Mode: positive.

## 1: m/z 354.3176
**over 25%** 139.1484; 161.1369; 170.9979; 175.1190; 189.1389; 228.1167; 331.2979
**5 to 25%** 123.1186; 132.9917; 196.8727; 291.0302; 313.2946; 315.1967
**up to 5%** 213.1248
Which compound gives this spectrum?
No annotation. RT 5.8 min.

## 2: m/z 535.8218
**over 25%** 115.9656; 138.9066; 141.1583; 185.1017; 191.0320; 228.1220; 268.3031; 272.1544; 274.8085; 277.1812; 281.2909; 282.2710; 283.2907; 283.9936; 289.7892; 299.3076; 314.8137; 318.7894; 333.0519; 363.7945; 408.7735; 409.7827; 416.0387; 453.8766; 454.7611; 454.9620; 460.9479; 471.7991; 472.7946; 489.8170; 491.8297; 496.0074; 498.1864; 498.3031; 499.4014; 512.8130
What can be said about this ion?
Precursor loses CO2 to 491.8297, CH2O2 to 489.8170. RT 9.8 min.

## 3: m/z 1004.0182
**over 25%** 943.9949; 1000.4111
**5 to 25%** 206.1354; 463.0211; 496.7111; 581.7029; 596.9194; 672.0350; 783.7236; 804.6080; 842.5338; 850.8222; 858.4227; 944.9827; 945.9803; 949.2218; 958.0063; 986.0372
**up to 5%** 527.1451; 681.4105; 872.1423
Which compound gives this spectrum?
Precursor loses CH2O2 to 958.0063, C2H4O2 to 943.9949. RT 1.6 min.

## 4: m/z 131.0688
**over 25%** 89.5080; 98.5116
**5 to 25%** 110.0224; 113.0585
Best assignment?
Ion formula probably C6H11O3+. Another ion of the same compound would help confirm this. Much of the strong signal is not assigned to this ion. RT 2.9 min.

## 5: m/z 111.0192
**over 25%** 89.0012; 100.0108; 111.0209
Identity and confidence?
Ion formula probably C2H8O3P+. This scan alone may not settle the call. RT 7.8 min.

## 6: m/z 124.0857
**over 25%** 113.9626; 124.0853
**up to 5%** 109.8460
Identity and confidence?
Ion formula C6H10N3+; adduct and structure open. This scan alone may not settle the call. RT 5.9 min.

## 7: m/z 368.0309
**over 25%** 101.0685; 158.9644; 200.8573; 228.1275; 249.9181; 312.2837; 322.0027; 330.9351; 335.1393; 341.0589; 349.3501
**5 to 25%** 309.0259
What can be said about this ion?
Ion formula probably C13H20ClNO3PS2+. RT 8.5 min.

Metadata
Acquired on: maXis
Study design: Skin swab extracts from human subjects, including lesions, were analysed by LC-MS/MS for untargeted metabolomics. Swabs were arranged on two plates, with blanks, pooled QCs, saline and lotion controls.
This injection: run type: blank
Project: skin swabs
